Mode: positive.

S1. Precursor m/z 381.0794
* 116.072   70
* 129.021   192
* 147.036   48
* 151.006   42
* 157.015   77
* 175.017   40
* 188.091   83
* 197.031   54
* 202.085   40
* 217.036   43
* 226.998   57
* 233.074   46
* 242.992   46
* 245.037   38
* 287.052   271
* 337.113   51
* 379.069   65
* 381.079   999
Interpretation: Ion formula probably C12H22KO11+. This ion alone may not settle the call. Elutes at 18 s.

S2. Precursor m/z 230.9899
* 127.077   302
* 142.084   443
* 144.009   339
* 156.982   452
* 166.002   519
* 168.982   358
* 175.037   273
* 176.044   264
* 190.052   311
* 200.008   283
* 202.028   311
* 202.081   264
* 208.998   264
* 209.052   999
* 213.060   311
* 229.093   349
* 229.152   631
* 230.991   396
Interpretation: Ion formula probably C6H8KO7+. This ion alone may not settle the call. Elutes at 19 s.

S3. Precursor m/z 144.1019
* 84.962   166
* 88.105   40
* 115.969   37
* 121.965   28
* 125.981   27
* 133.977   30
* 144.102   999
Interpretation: The ion is C7H14NO2+. Elutes at 26 s.

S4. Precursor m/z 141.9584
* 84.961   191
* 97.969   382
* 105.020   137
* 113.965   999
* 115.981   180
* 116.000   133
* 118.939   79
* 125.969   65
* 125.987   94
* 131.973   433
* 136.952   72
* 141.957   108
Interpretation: Reads as inorganic or metal-containing ion. Estimated probability 0.80. Elutes at 31 s.

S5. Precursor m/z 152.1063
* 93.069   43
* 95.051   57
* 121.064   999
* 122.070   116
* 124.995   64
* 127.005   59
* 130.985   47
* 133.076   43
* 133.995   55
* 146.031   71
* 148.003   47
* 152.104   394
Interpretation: Precursor loses CH5N to 121.064. The ion is C9H14NO+. A better scan would help confirm this. Estimated probability 0.95. Elutes at 35 s.

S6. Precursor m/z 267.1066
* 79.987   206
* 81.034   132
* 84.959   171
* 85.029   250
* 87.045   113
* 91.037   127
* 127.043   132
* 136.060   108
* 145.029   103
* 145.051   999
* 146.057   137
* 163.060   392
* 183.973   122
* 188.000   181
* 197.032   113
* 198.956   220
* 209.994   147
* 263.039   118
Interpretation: Fragments: 163.060 C6H11O5+, 85.029 C4H5O2+, 81.034 C5H5O+. Ion formula probably C10H19O8+. Some main peaks are unassigned, so the spectrum may be mixed. Elutes at 38 s.

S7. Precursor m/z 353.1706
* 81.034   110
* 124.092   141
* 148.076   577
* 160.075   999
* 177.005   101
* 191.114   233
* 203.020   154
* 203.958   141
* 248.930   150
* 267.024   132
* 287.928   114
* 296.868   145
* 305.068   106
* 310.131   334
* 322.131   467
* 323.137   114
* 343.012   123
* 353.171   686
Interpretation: Assigned ions: 160.075 C10H10NO+, 148.076 C9H10NO+, 81.034 C5H5O+. Ion formula probably C17H25N2O6+. Elutes at 40 s.

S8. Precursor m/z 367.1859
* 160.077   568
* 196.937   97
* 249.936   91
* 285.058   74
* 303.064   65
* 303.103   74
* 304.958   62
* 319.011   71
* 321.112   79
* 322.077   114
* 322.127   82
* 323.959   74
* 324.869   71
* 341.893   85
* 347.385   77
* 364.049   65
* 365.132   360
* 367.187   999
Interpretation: Precursor loses C2H7N to 322.127. The ion is C18H27N2O6+. A better scan would help confirm this. Elutes at 45 s.

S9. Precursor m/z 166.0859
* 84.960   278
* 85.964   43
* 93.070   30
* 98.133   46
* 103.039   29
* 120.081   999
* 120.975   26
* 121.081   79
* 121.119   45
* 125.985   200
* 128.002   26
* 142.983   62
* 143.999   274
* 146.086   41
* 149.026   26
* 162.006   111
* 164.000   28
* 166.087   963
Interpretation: Precursor loses CH2O2 to 120.081. [M+H]+ of C9H11NO2, probably Phenylalanine, NC(Cc1ccccc1)C(=O)O. Estimated probability 0.88. Elutes at 47 s.
Possible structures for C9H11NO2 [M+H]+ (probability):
- Phenylalanine, NC(Cc1ccccc1)C(=O)O (88%)
- not listed (12%)

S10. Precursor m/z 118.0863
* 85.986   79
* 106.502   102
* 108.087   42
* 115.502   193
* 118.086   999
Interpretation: Ion formula probably C5H12NO2+. A better scan would help confirm this. Elutes at 50 s.

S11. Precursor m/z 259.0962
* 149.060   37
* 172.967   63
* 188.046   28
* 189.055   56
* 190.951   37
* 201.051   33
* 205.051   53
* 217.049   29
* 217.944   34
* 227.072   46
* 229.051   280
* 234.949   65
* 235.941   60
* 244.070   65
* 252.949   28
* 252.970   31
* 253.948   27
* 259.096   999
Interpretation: Precursor loses C3H6 to 217.049. Assigned ions: 229.051 C13H9O4+, 189.055 C11H9O3+. The ion is C15H15O4+. Elutes at 54 s.

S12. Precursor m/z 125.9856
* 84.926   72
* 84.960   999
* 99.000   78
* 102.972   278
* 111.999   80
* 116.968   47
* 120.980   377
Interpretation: Reads as calcium adduct ion (CaC3H4NO2+). Estimated probability 0.65. Elutes at 56 s.

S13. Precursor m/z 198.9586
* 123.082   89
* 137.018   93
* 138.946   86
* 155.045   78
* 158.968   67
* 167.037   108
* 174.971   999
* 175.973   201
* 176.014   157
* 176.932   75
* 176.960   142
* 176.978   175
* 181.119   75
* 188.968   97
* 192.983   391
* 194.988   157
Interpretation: Reads as inorganic or metal-containing ion. A better scan would help confirm this. Estimated probability 0.76. Elutes at 61 s.

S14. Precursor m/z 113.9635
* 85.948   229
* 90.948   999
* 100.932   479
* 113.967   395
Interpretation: Reads as iron adduct ion (FeC2H4NO+). A better scan would help confirm this. Estimated probability 0.92. Elutes at 62 s.

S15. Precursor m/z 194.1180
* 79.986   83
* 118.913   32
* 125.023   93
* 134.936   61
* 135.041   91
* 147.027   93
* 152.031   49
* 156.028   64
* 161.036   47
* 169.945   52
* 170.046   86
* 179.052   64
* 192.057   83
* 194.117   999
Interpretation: Ion formula probably C11H16NO2+. A better scan would help confirm this. Elutes at 66 s.

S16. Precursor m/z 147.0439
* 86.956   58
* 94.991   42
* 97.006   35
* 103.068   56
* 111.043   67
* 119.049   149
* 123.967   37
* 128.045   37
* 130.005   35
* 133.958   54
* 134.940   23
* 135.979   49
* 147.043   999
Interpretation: Precursor loses CO to 119.049. The ion is C9H7O2+. Elutes at 68 s.

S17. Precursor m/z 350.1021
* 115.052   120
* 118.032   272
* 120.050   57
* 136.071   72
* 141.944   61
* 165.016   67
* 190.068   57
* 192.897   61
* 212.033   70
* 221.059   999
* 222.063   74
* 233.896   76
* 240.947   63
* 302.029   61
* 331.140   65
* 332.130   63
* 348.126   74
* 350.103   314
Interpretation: Precursor loses C5H7NO3 to 221.059. Ion formula probably C20H16NO5+. Estimated probability 0.54. Elutes at 72 s.

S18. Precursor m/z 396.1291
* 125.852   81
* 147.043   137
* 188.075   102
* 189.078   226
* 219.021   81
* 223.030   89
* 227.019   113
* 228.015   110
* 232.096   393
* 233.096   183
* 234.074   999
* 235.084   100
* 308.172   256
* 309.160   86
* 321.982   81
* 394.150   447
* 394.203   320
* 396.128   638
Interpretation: Precursor loses C6H10O5 to 234.074. Likely formula C18H21NO9 ([M+H]+, ion C18H22NO9+). A better scan would help confirm this. Estimated probability 0.89. Elutes at 74 s.

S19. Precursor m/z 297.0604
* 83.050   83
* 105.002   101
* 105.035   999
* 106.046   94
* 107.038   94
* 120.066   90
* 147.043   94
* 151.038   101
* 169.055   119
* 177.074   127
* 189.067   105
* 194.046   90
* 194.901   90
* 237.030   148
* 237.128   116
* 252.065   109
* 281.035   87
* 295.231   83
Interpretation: Ion formula probably C13H13O8+. A better scan would help confirm this. Elutes at 78 s.

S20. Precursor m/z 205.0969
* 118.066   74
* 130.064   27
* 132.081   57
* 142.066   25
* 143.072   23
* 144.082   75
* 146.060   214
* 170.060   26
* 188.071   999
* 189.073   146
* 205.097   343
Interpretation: Precursor loses NH3 to 188.071. Fragment formulas: 188.071 C11H10NO2+, 146.060 C9H8NO+. [M+H]+ of C11H12N2O2, probably Tryptophan, NC(Cc1c[nH]c2ccccc12)C(=O)O. Class: Indoles and derivatives. Estimated probability 0.84. Elutes at 79 s.
Possible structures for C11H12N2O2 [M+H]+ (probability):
- Tryptophan, NC(Cc1c[nH]c2ccccc12)C(=O)O (84%)
- not listed (16%)

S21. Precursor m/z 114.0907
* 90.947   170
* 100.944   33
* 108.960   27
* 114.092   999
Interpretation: Ion formula probably C6H12NO+. A better scan would help confirm this. Elutes at 81 s.

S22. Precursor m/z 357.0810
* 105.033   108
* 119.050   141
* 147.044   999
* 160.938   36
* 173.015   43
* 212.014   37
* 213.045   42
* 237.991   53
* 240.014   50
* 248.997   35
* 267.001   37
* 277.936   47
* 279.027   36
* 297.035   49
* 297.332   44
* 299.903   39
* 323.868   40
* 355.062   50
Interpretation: Likely formula C15H16O10 ([M+H]+, ion C15H17O10+). This ion alone may not settle the call. Estimated probability 0.71. Elutes at 82 s.

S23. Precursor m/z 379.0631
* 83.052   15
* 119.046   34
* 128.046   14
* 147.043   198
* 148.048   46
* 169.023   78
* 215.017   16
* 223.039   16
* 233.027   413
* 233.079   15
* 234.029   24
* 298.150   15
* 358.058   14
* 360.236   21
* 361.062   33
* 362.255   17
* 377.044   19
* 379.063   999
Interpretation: Tentatively Coumaroyl + C6H9O8, O=C(C=Cc1ccc(O)cc1)OC(C(=O)O)C(O)C(O)C(O)C(=O)O (C15H16O10, [M+Na]+). Estimated probability 0.63. Elutes at 84 s.
Possible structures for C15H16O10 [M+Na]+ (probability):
- Coumaroyl + C6H9O8, O=C(C=Cc1ccc(O)cc1)OC(C(=O)O)C(O)C(O)C(O)C(=O)O (63%)
- not listed (37%)

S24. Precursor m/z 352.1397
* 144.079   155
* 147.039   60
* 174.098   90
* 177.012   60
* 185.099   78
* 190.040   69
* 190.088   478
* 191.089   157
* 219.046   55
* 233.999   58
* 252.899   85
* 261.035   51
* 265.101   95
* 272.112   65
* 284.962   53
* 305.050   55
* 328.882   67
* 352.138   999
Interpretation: Precursor loses C6H10O5 to 190.088. The ion is C17H22NO7+. A better scan would help confirm this. Elutes at 89 s.

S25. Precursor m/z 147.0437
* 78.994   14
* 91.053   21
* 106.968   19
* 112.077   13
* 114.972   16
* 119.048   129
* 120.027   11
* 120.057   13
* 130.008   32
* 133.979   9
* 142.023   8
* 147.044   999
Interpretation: Precursor loses CO to 119.048. The ion is C9H7O2+. A better scan would help confirm this. Estimated probability 0.97. Elutes at 94 s.

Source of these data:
Organism: Citrus sinensis
MS platform: maXis 4G
Preparation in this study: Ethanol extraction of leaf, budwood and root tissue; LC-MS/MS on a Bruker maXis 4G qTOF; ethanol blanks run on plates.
This injection: extract: ethanol; setting: orchard grove; material: Roots; strain: Parson Brown scion; genotype: rootstock Sour Orange; health: Sick; disease rating: 3.5
Project: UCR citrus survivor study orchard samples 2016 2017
